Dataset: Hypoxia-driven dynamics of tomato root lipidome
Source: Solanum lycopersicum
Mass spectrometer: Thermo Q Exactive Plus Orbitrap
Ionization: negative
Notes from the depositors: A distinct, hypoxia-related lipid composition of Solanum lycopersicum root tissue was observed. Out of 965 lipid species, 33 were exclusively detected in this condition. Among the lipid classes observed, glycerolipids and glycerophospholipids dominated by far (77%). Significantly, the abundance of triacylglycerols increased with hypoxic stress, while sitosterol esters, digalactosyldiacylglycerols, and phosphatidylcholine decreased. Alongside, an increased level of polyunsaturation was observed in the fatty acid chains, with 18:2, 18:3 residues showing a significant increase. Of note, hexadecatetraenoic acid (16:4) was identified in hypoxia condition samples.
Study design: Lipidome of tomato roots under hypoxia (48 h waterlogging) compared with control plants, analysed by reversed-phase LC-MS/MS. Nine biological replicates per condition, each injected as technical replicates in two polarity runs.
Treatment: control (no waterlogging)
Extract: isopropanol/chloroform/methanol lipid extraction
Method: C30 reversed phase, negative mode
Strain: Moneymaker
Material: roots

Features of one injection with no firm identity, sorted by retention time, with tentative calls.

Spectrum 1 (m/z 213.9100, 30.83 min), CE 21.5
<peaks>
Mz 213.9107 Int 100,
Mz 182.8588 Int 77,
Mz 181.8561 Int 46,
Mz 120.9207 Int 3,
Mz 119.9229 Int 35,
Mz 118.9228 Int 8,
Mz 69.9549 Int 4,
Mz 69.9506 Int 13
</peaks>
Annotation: Likely inorganic or metal-containing ion. Confidence 0.80.

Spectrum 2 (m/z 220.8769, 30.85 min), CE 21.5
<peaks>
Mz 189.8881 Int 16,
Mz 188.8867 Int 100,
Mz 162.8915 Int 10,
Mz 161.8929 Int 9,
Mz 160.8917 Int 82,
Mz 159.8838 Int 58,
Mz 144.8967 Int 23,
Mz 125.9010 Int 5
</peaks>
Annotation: Likely inorganic or metal-containing ion. Confidence 0.80.

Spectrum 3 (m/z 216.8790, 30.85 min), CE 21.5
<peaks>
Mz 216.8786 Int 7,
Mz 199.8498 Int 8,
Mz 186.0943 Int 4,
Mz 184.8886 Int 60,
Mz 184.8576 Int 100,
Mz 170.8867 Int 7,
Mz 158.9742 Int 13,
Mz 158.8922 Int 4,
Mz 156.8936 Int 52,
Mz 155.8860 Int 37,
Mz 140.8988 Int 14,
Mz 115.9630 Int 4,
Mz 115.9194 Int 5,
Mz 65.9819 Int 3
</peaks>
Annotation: Likely inorganic or metal-containing ion. Confidence 0.80. The spectrum may be mixed.

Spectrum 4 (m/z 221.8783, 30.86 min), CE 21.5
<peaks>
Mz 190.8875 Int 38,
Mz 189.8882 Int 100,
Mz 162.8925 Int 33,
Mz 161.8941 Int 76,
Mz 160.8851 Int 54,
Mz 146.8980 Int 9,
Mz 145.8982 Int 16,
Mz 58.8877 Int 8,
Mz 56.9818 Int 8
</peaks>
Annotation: Likely inorganic or metal-containing ion. Confidence 0.80.

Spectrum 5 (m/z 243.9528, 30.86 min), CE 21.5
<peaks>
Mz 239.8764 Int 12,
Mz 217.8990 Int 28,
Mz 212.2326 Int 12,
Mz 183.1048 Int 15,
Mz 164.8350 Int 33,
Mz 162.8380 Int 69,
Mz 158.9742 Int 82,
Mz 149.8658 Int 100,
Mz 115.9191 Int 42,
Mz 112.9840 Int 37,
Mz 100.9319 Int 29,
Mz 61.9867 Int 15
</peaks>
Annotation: Likely inorganic or metal-containing ion. Confidence 0.80. The spectrum may be mixed.

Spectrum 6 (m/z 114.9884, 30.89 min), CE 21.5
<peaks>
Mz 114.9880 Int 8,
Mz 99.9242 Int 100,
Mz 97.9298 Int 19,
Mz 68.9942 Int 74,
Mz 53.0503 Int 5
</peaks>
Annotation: Likely inorganic or metal-containing ion. This scan alone may not settle the call. Confidence 0.78. The spectrum may be mixed.

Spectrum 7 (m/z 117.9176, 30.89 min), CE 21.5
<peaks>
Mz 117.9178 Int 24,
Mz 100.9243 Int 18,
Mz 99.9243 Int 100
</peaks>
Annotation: Likely inorganic or metal-containing ion. This scan alone may not settle the call. Confidence 0.78. The spectrum may be mixed.

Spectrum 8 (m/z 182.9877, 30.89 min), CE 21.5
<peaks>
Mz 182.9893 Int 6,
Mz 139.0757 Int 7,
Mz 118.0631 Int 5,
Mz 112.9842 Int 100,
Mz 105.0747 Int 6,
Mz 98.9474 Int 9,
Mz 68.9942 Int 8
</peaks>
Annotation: Likely inorganic or metal-containing ion. This scan alone may not settle the call. Confidence 0.78. The spectrum may be mixed.
